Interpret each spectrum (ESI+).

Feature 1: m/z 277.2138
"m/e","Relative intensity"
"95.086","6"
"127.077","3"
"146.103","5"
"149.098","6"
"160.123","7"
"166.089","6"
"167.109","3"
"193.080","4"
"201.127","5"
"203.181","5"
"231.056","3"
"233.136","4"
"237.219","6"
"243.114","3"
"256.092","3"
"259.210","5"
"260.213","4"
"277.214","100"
Best ion formula, uncertain: C18H29O2+. A better scan would help confirm this. Retention time: 7.2 min.

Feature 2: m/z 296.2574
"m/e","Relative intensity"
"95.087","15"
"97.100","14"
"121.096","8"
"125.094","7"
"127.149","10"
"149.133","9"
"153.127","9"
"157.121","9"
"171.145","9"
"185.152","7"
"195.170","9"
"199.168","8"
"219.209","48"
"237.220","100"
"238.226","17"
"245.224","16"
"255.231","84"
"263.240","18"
Best ion formula, uncertain: C18H34NO2+. A better scan would help confirm this. Estimated probability 0.88. Retention time: 7.2 min.
Peak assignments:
  97.100 C7H13+
  149.133 C11H17+
  153.127 C10H17O+
  157.121 C9H17O2+
  185.152 C11H21O2+
  199.168 C12H23O2+ (loss of C6H11N)
  219.209 C16H27+ (loss of C2H7NO2)
  237.220 C16H29O+ (loss of C2H5NO)
  255.231 C16H31O2+ (loss of C2H3N)

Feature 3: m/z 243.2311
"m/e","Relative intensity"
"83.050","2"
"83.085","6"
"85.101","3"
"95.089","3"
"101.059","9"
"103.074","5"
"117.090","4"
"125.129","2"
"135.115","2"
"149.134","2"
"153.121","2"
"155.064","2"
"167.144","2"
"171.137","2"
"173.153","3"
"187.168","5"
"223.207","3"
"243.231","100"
C15H31O2+; most likely C15H30O2 as [M+H]+. No structure assigned. Estimated probability 0.90. Retention time: 7.2 min.
Peak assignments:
  83.050 C5H7O+
  83.085 C6H11+
  85.101 C6H13+
  101.059 C5H9O2+
  103.074 C5H11O2+
  117.090 C6H13O2+
  171.137 C10H19O2+ (loss of C5H12)
  173.153 C10H21O2+ (loss of C5H10)
  187.168 C11H23O2+ (loss of C4H8)
  243.231 C15H31O2+ precursor
Ranked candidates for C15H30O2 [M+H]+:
  Methyl tetradecanoate, CCCCCCCCCCCCCC(=O)OC: 0.47
  not listed: 0.53

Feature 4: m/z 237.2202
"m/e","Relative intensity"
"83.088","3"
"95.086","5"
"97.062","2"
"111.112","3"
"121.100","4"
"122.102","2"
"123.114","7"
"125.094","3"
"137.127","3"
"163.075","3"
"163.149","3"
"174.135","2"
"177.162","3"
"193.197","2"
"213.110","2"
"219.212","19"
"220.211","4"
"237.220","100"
Composition C16H29O+; not identified further. May be an in-source fragment. Retention time: 7.2 min.

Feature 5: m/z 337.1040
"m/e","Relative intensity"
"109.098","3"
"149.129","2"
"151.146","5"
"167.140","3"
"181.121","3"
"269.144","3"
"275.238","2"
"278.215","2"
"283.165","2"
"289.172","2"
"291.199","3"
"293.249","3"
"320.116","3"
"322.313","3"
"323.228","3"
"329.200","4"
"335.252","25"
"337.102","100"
Composition C18H18NaO5+; not identified further. Another ion of the same compound would help confirm this. Retention time: 7.2 min.

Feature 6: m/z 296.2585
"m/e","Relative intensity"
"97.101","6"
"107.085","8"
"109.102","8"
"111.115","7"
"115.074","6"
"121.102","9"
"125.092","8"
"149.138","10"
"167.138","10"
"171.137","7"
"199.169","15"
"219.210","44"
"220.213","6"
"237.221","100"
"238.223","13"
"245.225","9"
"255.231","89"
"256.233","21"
Best ion formula, uncertain: C18H34NO2+. A better scan would help confirm this. Estimated probability 0.82. Retention time: 7.2 min.
Peak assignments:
  97.101 C7H13+
  107.085 C8H11+
  109.102 C8H13+
  115.074 C6H11O2+
  121.102 C9H13+
  171.137 C10H19O2+
  199.169 C12H23O2+ (loss of C6H11N)
  219.210 C16H27+ (loss of C2H7NO2)
  237.221 C16H29O+ (loss of C2H5NO)
  255.231 C16H31O2+ (loss of C2H3N)

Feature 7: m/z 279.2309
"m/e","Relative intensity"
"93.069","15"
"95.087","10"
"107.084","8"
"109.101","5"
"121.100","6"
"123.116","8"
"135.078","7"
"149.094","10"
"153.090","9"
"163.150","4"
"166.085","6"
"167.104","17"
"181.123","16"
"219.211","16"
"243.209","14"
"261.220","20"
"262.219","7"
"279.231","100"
Composition C18H31O2+; not identified further. A better scan would help confirm this. Estimated probability 0.97. Retention time: 7.3 min.
Peak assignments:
  93.069 C7H9+
  109.101 C8H13+
  121.100 C9H13+
  123.116 C9H15+
  153.090 C9H13O2+
  181.123 C11H17O2+ (loss of C7H14)
  219.211 C16H27+ (loss of C2H4O2)
  243.209 C18H27+ (loss of 2 H2O)
  261.220 C18H29O+ (loss of H2O)
  279.231 C18H31O2+ precursor

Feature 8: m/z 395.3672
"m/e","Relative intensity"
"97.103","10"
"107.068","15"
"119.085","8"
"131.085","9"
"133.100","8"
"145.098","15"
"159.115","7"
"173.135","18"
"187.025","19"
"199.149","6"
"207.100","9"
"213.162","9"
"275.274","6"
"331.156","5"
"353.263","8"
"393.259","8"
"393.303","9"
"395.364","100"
Composition C29H47+; not identified further. A better scan would help confirm this. Retention time: 7.2 min.

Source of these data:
Sample origin: Homo sapiens
Instrument: maXis
Study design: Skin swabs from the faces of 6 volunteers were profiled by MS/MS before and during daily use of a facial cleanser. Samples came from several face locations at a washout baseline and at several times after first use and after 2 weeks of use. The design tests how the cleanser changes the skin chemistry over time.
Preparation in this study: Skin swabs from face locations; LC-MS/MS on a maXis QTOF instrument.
Sample metadata: material: facial skin swab; treatment: Colgate facial cleanser; time: day 1, 4 hours after first use
Data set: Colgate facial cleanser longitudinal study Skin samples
